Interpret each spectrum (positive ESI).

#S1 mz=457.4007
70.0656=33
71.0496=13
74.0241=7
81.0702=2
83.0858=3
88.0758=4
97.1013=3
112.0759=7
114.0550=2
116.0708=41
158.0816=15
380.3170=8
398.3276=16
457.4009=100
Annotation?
Neutral losses: C3H9N to 398.3276. Candidate ion formulas, none certain: C26H53N2O4+, score 0.59. If right, neutral C26H52N2O4, [M+H]+. Assuming C26H53N2O4+: main product ions: 398.3276 C23H44NO4+, 380.3170 C23H42NO3+, 158.0816 C7H12NO3+, 116.0708 C5H10NO2+, 114.0550 C5H8NO2+, 112.0759 C6H10NO+, 97.1013 C7H13+, 88.0758 C4H10NO+, 83.0858 C6H11+, 81.0702 C6H9+, 74.0241 C2H4NO2+, 71.0496 C4H7O+, 70.0656 C4H8N+. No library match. Elutes at 636 s.

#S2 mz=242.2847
71.0860=24 [C5H11+]
85.1015=17 [C6H13+]
242.2849=100 [C16H36N+ precursor]
Identity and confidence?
The ion is C16H36N+. Class: Organonitrogen compounds. Estimated probability 1.00. Elutes at 638 s.

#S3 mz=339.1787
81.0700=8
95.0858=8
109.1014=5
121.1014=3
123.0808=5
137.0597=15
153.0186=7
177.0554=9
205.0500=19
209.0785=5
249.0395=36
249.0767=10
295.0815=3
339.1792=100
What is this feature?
By mass alone: 123.0808 C8H11O+, 121.1014 C9H13+, 109.1014 C8H13+, 95.0858 C7H11+, 81.0700 C6H9+. Formula: undetermined. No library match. Elutes at 630 s.

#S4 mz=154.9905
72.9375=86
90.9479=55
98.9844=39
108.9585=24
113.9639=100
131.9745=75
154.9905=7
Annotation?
Reads as inorganic or metal-containing ion. Estimated probability 0.80. Elutes at 636 s.

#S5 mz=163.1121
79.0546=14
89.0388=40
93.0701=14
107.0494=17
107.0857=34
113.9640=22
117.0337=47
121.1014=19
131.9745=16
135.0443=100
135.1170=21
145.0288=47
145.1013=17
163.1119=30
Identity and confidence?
The ion is C11H15O+. Elutes at 629 s.

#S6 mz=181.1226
81.0702=5 [C6H9+]
93.0701=13 [C7H9+ (loss of C4H8O2)]
95.0857=10 [C7H11+ (loss of C4H6O2)]
107.0857=23 [C8H11+ (loss of C3H6O2)]
116.9722=33
121.1014=16 [C9H13+ (loss of C2H4O2)]
123.0806=10 [C8H11O+ (loss of C3H6O)]
135.1171=35 [C10H15+ (loss of CH2O2)]
139.0757=8 [C8H11O2+ (loss of C3H6)]
139.9881=8
145.1015=10 [C11H13+ (loss of 2 H2O)]
163.0394=7
163.1121=30 [C11H15O+ (loss of H2O)]
181.1227=100 [C11H17O2+ precursor]
Which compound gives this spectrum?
Likely Dihydroactinidiolide, CC1(C)CCCC2(C)OC(=O)C=C12 (C11H16O2, [M+H]+). Estimated probability 0.88. Elutes at 633 s.
Structure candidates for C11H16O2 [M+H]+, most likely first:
  0.88 Dihydroactinidiolide, CC1(C)CCCC2(C)OC(=O)C=C12
  0.12 none of these

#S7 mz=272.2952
83.0858=15 [C6H11+]
97.1015=9 [C7H13+]
111.0443=9
240.2691=7 [C16H34N+ (loss of CH4O)]
254.2847=100 [C17H36N+ (loss of H2O)]
272.2955=15 [C17H38NO+ precursor]
Identity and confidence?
A weak lead: SPB 17:0;O, C17H37NO, [M+H]+. Estimated probability 0.76. Elutes at 626 s.

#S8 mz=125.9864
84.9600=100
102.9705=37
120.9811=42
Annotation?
Reads as calcium adduct ion (CaC3H4NO2+). Estimated probability 0.65. Elutes at 650 s.

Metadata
Organism listed for the study: Solanum lycopersicum
Instrument: Q Exactive
Preparation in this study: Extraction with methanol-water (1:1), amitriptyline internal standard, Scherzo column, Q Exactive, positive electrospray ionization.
This injection: material: soil; method: Scherzo column, positive ESI, Q Exactive; extract: methanol-water (1:1)
Study: Tomato Endophyte Positive Mode
Accession: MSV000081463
